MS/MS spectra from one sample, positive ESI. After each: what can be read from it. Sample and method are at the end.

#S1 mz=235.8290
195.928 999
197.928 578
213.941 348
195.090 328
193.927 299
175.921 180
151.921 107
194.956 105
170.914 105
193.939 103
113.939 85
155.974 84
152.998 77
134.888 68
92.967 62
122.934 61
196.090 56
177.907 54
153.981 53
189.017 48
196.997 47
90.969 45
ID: Reads as inorganic or metal-containing ion. Estimated probability 0.65. It comes off at 532 s.

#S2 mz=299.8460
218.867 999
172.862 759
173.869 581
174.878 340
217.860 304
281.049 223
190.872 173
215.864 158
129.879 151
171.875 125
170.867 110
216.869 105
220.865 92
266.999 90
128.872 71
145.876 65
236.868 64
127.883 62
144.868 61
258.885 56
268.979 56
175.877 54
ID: Reads as inorganic or metal-containing ion. Estimated probability 0.80. It comes off at 528 s.

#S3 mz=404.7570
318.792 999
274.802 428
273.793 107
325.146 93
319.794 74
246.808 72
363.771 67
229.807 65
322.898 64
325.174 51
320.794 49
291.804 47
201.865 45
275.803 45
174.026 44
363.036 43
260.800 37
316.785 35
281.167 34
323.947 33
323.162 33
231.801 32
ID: Reads as inorganic or metal-containing ion. Estimated probability 0.80. It comes off at 530 s.

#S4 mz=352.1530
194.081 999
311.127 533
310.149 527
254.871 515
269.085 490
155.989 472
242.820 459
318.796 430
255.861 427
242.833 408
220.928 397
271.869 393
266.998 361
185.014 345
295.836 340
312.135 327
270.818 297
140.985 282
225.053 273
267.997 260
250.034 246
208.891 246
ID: Ion formula probably C19H23NNaO4+. Much of the strong signal is not assigned to this ion. It comes off at 529 s.

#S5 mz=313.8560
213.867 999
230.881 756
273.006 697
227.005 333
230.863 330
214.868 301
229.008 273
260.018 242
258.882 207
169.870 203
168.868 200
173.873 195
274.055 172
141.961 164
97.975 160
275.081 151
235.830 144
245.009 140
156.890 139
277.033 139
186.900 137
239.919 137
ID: Ion formula probably C7H2BrNNaO3S2+. Much of the strong signal is not assigned to this ion. It comes off at 533 s.

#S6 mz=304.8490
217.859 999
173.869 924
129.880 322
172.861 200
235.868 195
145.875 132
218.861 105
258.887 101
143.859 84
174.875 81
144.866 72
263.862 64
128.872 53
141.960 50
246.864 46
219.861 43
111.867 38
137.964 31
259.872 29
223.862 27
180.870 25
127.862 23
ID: Reads as inorganic or metal-containing ion. Estimated probability 0.80. It comes off at 529 s.

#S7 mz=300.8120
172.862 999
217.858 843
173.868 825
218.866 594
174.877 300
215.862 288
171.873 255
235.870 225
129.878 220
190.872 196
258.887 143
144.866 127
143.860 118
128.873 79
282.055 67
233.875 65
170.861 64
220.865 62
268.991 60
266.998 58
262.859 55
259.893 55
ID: Reads as inorganic or metal-containing ion. Estimated probability 0.80. It comes off at 535 s.

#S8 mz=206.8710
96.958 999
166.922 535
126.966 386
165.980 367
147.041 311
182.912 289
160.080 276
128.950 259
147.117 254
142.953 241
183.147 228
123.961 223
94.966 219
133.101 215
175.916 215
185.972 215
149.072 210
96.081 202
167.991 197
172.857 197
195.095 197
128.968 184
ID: Reads as inorganic or metal-containing ion. Estimated probability 0.65. It comes off at 526 s.

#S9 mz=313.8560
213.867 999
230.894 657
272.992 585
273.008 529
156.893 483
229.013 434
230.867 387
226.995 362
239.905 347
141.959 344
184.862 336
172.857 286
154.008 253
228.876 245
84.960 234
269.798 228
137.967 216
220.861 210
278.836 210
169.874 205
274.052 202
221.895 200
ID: Ion formula probably C7H2BrNNaO3S2+. Much of the strong signal is not assigned to this ion. It comes off at 534 s.

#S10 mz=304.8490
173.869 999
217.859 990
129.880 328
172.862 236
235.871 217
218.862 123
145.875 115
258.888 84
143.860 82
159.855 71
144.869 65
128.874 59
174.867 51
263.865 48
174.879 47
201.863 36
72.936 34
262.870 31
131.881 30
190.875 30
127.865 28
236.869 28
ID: Reads as inorganic or metal-containing ion. Estimated probability 0.80. It comes off at 528 s.

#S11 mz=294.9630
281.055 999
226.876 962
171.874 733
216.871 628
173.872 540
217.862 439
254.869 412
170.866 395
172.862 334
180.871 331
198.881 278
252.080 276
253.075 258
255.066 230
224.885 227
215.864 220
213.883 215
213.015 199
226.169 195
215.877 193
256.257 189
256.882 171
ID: Reads as inorganic or metal-containing ion. Estimated probability 0.65. It comes off at 526 s.

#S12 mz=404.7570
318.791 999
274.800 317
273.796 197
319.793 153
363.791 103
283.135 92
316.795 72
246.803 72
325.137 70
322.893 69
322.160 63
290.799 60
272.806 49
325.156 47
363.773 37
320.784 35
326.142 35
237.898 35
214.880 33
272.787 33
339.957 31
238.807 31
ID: Reads as inorganic or metal-containing ion. Estimated probability 0.80. It comes off at 528 s.

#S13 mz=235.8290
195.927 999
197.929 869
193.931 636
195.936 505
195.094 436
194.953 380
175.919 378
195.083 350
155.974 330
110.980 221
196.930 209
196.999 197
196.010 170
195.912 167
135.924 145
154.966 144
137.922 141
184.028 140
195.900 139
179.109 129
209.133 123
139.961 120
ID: Reads as inorganic or metal-containing ion. Estimated probability 0.65. It comes off at 533 s.

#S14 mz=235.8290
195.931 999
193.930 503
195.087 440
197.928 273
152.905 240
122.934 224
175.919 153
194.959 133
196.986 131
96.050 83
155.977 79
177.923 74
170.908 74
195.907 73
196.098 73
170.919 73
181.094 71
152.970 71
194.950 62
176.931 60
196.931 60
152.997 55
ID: Reads as inorganic or metal-containing ion. Estimated probability 0.65. It comes off at 533 s.

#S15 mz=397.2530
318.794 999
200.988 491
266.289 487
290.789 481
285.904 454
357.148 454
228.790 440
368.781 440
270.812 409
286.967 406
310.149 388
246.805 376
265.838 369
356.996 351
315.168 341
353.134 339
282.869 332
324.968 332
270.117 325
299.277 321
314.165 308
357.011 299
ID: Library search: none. No confident formula. Mass differences fit H3PO4 to 299.277. It comes off at 531 s.

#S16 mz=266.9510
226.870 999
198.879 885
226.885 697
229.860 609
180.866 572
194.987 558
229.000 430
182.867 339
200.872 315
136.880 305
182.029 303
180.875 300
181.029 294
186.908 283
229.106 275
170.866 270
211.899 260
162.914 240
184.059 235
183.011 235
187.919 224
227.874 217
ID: Reads as inorganic or metal-containing ion. Estimated probability 0.65. It comes off at 532 s.

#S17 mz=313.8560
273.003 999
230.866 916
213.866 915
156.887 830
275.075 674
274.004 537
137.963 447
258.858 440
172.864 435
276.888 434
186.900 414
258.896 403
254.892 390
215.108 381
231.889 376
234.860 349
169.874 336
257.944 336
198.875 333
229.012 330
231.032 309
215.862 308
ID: Ion formula probably C7H2BrNNaO3S2+. Much of the strong signal is not assigned to this ion. It comes off at 534 s.

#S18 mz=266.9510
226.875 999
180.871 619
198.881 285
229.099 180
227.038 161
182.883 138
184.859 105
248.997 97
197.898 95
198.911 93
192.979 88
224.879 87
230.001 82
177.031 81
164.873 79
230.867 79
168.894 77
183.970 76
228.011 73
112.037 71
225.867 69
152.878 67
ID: Reads as inorganic or metal-containing ion. Estimated probability 0.65. It comes off at 533 s.

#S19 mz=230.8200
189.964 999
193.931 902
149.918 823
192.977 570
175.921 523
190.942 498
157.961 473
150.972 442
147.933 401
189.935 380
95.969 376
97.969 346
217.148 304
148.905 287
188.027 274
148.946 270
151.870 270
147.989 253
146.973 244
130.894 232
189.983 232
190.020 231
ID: Reads as inorganic or metal-containing ion. Estimated probability 0.65. It comes off at 526 s.

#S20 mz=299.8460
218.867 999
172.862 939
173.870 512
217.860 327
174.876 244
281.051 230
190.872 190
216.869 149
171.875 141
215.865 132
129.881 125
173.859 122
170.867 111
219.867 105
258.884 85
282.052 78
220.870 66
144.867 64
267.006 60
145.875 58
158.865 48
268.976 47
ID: Reads as inorganic or metal-containing ion. Estimated probability 0.80. It comes off at 527 s.

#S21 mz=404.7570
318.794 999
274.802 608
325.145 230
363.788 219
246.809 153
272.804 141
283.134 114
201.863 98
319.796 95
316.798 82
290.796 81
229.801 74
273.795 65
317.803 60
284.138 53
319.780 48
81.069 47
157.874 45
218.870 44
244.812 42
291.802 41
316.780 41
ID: Reads as inorganic or metal-containing ion. Estimated probability 0.80. It comes off at 527 s.

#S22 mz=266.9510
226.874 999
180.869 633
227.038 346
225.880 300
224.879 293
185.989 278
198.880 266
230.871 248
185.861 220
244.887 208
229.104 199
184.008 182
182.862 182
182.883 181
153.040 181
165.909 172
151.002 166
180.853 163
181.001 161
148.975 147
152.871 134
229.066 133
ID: Reads as inorganic or metal-containing ion. Estimated probability 0.65. It comes off at 534 s.

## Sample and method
Mass spectrometer: Xevo TQ MS
Sample: run type: pooled QC
Data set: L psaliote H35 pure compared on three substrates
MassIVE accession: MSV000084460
